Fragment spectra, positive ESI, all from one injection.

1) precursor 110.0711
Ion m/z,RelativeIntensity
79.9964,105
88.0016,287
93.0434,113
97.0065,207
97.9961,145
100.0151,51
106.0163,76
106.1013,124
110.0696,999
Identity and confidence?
Tentative composition C5H8N3+. RT = 8.9 min

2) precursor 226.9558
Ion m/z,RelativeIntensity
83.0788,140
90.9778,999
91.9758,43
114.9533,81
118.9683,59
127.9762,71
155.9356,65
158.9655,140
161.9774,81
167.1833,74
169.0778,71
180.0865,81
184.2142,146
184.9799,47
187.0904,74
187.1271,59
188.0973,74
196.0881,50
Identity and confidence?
Likely inorganic or metal-containing ion. This scan alone may not settle the call. RT = 9.9 min

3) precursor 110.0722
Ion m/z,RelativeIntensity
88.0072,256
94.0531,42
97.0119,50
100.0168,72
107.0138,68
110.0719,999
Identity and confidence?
Ion formula C5H8N3+; adduct and structure open. This scan alone may not settle the call. RT = 9.4 min

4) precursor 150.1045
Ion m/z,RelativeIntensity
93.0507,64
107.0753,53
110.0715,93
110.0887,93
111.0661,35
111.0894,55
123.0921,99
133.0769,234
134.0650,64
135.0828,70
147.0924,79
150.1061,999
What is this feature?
Mass differences fit NH3 to 133.0769, HCN to 123.0921. Low-mass fragments fit 123.0921 C7H11N2+. RT = 10.0 min

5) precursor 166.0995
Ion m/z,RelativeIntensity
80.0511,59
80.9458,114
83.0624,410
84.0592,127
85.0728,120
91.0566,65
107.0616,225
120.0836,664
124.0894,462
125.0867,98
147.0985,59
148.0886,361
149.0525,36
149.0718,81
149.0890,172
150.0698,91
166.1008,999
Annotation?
Mass differences fit NH3 to 149.0718, H2O to 148.0886, C2H2O to 124.0894. RT = 9.9 min

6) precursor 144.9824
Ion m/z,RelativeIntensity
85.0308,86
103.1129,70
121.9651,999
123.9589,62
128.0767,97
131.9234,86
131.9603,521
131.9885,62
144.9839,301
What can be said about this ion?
Likely inorganic or metal-containing ion. RT = 9.1 min

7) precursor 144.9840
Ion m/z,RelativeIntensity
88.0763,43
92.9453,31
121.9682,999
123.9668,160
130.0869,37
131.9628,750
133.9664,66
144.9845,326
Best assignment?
Tentative composition C5H2N2NaS+. This scan alone may not settle the call. Much of the strong signal is not assigned to this ion. RT = 9.6 min

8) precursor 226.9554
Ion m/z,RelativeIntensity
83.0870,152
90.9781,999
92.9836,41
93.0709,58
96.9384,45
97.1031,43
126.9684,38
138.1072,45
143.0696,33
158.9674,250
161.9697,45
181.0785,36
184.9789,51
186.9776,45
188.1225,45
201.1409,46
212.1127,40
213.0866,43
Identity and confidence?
Likely inorganic or metal-containing ion. This scan alone may not settle the call. RT = 10.0 min

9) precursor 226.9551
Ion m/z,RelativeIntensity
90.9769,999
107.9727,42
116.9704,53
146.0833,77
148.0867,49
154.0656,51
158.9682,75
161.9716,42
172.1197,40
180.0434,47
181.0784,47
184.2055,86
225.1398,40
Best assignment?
Likely inorganic or metal-containing ion. This scan alone may not settle the call. RT = 9.9 min

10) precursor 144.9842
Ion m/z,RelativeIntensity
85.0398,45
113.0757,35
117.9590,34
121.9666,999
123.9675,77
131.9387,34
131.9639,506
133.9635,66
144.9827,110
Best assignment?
Tentative composition C5H2N2NaS+. This scan alone may not settle the call. Much of the strong signal is not assigned to this ion. RT = 9.7 min

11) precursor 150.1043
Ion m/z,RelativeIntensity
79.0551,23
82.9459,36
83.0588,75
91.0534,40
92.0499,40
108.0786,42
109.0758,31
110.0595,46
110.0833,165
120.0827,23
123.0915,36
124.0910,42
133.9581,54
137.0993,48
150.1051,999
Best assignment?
Low-mass fragments fit 123.0915 C7H11N2+, 109.0758 C6H9N2+, 92.0499 C6H6N+, 91.0534 C7H7+. Often a marker: 91.0534 (benzyl or tropylium); isomers are possible. RT = 10.0 min

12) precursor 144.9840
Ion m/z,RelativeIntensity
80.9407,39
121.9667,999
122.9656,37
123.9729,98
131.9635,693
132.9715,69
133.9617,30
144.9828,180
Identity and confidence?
Tentative composition C5H2N2NaS+. This scan alone may not settle the call. Much of the strong signal is not assigned to this ion. RT = 9.7 min

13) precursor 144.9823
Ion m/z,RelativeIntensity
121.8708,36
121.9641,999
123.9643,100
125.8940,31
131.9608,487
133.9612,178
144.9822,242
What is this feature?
Likely inorganic or metal-containing ion. RT = 9.1 min

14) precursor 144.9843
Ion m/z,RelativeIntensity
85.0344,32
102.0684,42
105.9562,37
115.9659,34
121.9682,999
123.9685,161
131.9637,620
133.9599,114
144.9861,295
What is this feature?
Tentative composition C5H2N2NaS+. This scan alone may not settle the call. Much of the strong signal is not assigned to this ion. RT = 9.7 min

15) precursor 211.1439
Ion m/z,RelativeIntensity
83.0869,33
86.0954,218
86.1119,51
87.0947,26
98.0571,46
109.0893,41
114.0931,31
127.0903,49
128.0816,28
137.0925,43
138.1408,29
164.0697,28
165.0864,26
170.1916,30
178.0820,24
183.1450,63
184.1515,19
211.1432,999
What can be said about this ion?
Likely formula C11H18N2O2 ([M+H]+, ion C11H19N2O2+). RT = 9.1 min

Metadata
Study organism: Homo sapiens
Mass spectrometer: maXis
Run details: extract: SPE, 100% methanol elution; setting: anaerobic; strain: Clostridiales bacterium Strain 3 1 39B/D5; method: C18 reverse phase, positive ESI, maXis Impact HD; material: culture supernatant; medium: tryptic soy broth
Dataset: HMP cultures full set
Accession: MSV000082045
